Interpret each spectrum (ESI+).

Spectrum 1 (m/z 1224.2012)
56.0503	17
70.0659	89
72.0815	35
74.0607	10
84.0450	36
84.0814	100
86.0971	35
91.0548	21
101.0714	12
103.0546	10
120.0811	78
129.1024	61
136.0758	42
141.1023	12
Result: Small ions: 141.1023 C7H13N2O+, 136.0758 C8H10NO+, 129.1024 C6H13N2O+, 120.0811 C8H10N+, 103.0546 C8H7+, 101.0714 C4H9N2O+, 91.0548 C7H7+, 86.0971 C5H12N+, 84.0814 C5H10N+, 84.0450 C4H6NO+, 74.0607 C3H8NO+, 72.0815 C4H10N+, 70.0659 C4H8N+. Formula: undetermined. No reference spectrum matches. RT = 7.9 min

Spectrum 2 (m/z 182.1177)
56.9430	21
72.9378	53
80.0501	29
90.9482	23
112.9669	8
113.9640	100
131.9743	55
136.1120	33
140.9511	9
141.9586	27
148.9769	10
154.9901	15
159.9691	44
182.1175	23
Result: Likely formula C10H15NO2 ([M+H]+, ion C10H16NO2+). Some main peaks are unassigned, so the spectrum may be mixed. RT = 7.8 min

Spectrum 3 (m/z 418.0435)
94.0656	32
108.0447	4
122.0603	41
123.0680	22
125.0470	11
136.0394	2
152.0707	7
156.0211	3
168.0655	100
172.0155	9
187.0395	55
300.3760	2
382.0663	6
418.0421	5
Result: Likely formula C16H14ClF2N3O4S ([M+H]+, ion C16H15ClF2N3O4S+). Confidence 0.77. RT = 7.1 min.
Assigned peaks: 418.0421: precursor | 152.0707: C8H10NO2+ | 125.0470: C6H7NO2+• | 122.0603: C7H8NO+
Candidates for C16H14ClF2N3O4S [M+H]+, with the chance of each: COc1ccnc(C(Cl)S(=O)c2nc3ccc(OC(F)F)cc3[nH]2)c1OC: 48% | COc1ccnc(C(Cl)S(=O)c2nc3ccccc3n2OC(F)F)c1OC: 12% | COc1ccnc(CS(=O)c2nc3ccc(OC(F)(F)Cl)cc3[nH]2)c1OC: 3% | something else: 37%

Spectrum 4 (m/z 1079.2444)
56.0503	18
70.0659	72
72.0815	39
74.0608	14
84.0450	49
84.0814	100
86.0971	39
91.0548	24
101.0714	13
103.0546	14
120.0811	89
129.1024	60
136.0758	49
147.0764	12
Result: Small ions: 136.0758 C8H10NO+, 129.1024 C6H13N2O+, 120.0811 C8H10N+, 103.0546 C8H7+, 101.0714 C4H9N2O+, 91.0548 C7H7+, 86.0971 C5H12N+, 84.0814 C5H10N+, 84.0450 C4H6NO+, 74.0608 C3H8NO+, 72.0815 C4H10N+, 70.0659 C4H8N+. Formula: undetermined. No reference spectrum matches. RT = 7.9 min

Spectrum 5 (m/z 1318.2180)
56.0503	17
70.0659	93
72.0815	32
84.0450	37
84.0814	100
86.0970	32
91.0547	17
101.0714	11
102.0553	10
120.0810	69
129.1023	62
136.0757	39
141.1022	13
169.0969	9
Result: Small ions: 136.0757 C8H10NO+, 129.1023 C6H13N2O+, 120.0810 C8H10N+, 102.0553 C4H8NO2+, 101.0714 C4H9N2O+, 91.0547 C7H7+, 86.0970 C5H12N+, 84.0814 C5H10N+, 84.0450 C4H6NO+, 72.0815 C4H10N+, 70.0659 C4H8N+. Formula: undetermined. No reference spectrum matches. RT = 7.9 min

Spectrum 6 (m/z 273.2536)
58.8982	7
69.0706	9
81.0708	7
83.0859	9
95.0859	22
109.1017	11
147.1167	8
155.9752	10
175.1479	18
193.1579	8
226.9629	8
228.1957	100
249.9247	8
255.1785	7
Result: Ion formula probably C15H33N2O2+. This scan alone may not settle the call. RT = 7.5 min

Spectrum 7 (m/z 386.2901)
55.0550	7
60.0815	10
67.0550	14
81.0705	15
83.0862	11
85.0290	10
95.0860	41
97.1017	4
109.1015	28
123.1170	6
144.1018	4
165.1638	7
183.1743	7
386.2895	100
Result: The ion is C21H40NO5+. Class: Fatty Acyls. Confidence 1.00. RT = 7.1 min.
Assigned peaks: 386.2895: precursor | 183.1743: C12H23O+ | 165.1638: C12H21+ | 144.1018: C7H14NO2+ | 123.1170: C9H15+ | 109.1015: C8H13+ | 97.1017: C7H13+ | 95.0860: C7H11+ | 85.0290: C4H5O2+ | 83.0862: C6H11+ | 81.0705: C6H9+ | 67.0550: C5H7+ | 60.0815: C3H10N+ | 55.0550: C4H7+

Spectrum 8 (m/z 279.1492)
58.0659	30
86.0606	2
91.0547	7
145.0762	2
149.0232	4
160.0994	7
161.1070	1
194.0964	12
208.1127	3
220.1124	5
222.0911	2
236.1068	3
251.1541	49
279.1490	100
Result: The ion is C18H19N2O+. Confidence 0.97. RT = 7.8 min.
Assigned peaks: 279.1490: precursor | 220.1124: C16H14N+ (loss of C2H5NO) | 208.1127: C15H14N+ (loss of C3H5NO) | 194.0964: C14H12N+ (loss of C4H7NO) | 160.0994: C10H12N2+• | 91.0547: C7H7+ | 58.0659: C3H8N+
Candidates for C18H18N2O [M+H]+, with the chance of each: CN1CCN2c3ccccc3Cc3ccccc3C2C1=O (in silico): 15% | something else: 85%

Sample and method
Source: Homo sapiens
Study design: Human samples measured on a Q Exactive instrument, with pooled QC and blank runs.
Method: Q Exactive
Project: data grenoble-08-06-2020-blabla
Keywords: chu
